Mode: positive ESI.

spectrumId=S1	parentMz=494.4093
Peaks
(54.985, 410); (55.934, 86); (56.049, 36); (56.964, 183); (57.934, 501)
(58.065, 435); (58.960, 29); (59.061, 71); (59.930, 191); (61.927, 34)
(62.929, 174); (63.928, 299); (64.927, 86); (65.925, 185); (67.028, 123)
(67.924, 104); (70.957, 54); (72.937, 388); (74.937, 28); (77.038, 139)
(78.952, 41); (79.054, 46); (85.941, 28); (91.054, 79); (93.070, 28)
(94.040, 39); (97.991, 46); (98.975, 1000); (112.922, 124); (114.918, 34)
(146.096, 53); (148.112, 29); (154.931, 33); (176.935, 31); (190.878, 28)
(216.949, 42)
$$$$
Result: Fragments with one fitting formula: 91.054 C7H7+, 77.038 C6H5+, 58.065 C3H8N+. No formula scored well. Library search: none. Observed at 1361 s.

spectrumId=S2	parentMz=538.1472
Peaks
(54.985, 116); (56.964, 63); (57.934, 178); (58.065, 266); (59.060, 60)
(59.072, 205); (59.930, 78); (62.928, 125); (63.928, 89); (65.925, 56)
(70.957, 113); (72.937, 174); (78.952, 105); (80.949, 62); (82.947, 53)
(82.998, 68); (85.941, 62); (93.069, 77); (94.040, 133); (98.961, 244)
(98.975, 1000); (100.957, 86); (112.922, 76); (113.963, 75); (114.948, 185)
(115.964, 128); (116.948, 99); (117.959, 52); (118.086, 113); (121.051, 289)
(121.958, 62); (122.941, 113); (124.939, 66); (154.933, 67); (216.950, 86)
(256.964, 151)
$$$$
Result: Fragments with one fitting formula: 118.086 C5H12NO2+, 94.040 C4H4N3+, 59.060 C2H7N2+, 58.065 C3H8N+. No formula scored well. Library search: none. Observed at 1360 s.

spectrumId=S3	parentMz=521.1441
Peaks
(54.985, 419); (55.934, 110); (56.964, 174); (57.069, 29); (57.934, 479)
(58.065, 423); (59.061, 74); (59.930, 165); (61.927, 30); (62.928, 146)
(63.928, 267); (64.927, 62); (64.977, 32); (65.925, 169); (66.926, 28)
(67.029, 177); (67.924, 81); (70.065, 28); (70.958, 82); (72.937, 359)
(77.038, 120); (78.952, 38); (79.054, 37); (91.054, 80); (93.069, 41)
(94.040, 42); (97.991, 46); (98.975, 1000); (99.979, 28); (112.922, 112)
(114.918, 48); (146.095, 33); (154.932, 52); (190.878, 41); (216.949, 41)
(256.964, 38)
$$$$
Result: Fragments with one fitting formula: 91.054 C7H7+, 77.038 C6H5+, 59.061 C2H7N2+, 58.065 C3H8N+. No formula scored well. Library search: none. Observed at 1363 s.

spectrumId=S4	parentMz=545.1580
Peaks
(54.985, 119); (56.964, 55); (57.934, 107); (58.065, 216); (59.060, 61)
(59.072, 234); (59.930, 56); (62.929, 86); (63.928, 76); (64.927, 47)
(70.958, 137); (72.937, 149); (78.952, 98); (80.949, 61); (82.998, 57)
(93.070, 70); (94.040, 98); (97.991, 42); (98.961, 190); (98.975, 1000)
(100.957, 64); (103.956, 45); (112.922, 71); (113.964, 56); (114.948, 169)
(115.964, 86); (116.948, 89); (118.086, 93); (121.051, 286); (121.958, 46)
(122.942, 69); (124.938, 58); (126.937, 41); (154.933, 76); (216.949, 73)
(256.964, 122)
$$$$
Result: Fragments with one fitting formula: 118.086 C5H12NO2+, 94.040 C4H4N3+, 93.070 C7H9+, 59.060 C2H7N2+, 58.065 C3H8N+. No formula scored well. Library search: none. Observed at 1365 s.

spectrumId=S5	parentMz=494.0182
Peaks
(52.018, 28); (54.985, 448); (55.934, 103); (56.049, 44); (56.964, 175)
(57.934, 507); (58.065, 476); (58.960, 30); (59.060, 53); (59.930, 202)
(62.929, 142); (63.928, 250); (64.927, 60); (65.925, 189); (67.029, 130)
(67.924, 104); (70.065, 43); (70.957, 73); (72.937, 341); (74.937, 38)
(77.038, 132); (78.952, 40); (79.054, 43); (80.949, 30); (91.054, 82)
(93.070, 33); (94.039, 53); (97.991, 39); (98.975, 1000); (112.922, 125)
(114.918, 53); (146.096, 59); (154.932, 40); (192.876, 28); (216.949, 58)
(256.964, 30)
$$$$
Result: Reads as inorganic or metal-containing ion. Estimated probability 0.80. Observed at 1362 s.

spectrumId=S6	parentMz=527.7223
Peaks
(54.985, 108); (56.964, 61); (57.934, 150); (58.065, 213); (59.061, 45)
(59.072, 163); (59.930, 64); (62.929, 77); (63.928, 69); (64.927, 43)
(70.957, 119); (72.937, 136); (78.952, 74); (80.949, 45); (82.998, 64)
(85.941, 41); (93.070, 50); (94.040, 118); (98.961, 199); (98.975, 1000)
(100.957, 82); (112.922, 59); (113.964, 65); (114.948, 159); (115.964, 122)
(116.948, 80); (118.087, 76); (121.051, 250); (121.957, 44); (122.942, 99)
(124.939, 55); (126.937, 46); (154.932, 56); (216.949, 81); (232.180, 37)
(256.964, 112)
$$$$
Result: Reads as inorganic or metal-containing ion. Estimated probability 0.80. Observed at 1361 s.

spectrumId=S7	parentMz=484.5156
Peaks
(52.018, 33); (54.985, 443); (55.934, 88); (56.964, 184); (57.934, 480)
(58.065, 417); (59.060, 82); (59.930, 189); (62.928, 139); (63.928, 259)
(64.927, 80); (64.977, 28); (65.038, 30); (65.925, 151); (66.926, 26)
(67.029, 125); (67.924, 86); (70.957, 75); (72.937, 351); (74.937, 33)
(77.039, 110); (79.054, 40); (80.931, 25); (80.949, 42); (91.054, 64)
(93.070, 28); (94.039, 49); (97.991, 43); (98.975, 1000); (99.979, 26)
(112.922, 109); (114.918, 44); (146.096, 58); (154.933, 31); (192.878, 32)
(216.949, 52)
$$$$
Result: Reads as inorganic or metal-containing ion. Estimated probability 0.80. Observed at 1364 s.

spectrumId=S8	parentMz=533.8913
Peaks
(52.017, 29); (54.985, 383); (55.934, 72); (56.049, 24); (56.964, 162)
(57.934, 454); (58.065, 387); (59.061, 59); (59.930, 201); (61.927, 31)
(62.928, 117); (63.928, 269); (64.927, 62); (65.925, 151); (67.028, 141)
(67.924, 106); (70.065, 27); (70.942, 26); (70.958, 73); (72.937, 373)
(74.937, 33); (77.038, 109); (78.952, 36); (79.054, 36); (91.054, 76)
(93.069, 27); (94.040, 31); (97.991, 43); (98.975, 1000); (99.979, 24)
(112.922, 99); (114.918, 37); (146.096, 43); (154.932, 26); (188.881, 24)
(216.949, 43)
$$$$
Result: Reads as inorganic or metal-containing ion. Estimated probability 0.65. Observed at 1361 s.

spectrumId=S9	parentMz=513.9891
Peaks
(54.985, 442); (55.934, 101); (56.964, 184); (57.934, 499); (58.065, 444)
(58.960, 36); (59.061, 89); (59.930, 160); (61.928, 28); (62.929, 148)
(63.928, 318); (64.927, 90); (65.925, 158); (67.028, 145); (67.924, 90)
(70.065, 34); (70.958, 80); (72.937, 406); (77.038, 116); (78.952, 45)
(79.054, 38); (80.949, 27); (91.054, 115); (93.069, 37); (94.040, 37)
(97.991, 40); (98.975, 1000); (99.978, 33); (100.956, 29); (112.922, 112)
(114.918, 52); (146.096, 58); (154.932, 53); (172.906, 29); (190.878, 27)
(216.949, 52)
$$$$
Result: Reads as inorganic or metal-containing ion. Estimated probability 0.80. Observed at 1364 s.

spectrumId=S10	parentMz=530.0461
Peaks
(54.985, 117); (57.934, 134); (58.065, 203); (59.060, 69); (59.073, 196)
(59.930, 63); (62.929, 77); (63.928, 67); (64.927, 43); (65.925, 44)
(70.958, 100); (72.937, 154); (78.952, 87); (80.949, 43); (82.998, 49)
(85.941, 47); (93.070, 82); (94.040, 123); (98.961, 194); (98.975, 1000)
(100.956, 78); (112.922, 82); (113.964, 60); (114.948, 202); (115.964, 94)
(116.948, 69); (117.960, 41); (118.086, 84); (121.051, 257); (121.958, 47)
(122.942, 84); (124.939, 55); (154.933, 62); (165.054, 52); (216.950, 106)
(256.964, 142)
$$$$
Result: Reads as inorganic or metal-containing ion. Estimated probability 0.65. Observed at 1363 s.

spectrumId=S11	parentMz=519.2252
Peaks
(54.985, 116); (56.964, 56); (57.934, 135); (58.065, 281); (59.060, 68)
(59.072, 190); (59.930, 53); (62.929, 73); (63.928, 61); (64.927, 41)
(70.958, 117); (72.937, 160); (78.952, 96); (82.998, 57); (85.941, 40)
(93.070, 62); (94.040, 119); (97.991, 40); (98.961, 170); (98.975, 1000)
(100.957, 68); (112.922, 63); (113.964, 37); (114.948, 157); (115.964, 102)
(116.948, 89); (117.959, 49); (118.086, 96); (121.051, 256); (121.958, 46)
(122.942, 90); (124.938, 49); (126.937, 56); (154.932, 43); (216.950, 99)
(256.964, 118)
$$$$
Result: Fragments with one fitting formula: 118.086 C5H12NO2+, 93.070 C7H9+, 59.060 C2H7N2+, 58.065 C3H8N+. No formula scored well. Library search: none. Observed at 1364 s.

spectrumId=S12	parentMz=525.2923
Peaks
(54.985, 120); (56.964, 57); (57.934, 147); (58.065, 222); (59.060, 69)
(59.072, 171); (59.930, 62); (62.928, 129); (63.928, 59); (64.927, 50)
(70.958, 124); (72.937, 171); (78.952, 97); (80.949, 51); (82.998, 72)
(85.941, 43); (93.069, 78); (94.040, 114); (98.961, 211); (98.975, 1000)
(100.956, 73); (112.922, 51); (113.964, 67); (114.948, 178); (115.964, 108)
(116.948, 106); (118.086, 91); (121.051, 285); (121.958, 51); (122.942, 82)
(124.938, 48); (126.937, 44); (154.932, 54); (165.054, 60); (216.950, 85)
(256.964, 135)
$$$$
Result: Fragments with one fitting formula: 118.086 C5H12NO2+, 94.040 C4H4N3+, 59.060 C2H7N2+, 58.065 C3H8N+. Tentative formulas, best first: C18H46KN8O5S+, score 0.17. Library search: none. Observed at 1362 s.

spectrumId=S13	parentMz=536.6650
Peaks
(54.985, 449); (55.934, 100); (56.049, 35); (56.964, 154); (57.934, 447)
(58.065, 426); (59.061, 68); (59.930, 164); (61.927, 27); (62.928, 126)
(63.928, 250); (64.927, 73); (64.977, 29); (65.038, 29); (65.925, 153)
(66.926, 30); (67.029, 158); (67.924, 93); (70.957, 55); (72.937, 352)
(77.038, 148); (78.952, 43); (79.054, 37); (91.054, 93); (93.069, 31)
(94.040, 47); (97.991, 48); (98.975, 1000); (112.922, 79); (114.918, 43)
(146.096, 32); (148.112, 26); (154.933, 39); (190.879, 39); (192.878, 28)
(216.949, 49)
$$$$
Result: Reads as inorganic or metal-containing ion. Estimated probability 0.65. Observed at 1365 s.

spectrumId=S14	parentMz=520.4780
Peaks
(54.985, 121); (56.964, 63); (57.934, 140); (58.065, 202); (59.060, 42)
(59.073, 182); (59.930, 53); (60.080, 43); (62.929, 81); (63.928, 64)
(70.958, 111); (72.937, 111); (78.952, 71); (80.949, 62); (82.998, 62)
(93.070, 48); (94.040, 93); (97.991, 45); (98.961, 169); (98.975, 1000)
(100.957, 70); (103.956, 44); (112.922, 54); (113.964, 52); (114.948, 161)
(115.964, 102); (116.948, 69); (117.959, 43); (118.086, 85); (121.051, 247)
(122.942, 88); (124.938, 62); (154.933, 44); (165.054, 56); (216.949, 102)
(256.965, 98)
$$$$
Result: Fragments with one fitting formula: 118.086 C5H12NO2+, 94.040 C4H4N3+, 58.065 C3H8N+. No formula scored well. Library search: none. Observed at 1363 s.

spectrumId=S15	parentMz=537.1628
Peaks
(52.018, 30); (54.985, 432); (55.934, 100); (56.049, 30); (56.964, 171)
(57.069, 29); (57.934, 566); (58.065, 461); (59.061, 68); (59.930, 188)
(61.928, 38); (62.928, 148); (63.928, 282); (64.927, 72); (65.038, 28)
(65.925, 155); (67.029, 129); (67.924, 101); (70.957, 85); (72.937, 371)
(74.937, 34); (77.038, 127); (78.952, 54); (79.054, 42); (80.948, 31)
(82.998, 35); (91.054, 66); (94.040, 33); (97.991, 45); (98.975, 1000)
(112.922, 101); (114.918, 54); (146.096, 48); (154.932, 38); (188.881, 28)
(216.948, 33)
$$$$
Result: Fragments with one fitting formula: 91.054 C7H7+, 77.038 C6H5+, 67.029 C3H3N2+, 58.065 C3H8N+. No formula scored well. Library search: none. Observed at 1360 s.

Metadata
Source given for the study: Water
Study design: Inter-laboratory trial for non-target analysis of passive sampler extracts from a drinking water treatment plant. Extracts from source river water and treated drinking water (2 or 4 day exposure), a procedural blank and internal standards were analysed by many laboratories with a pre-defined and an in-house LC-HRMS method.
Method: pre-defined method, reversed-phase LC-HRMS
Material: drinking water passive sampler extract
Repository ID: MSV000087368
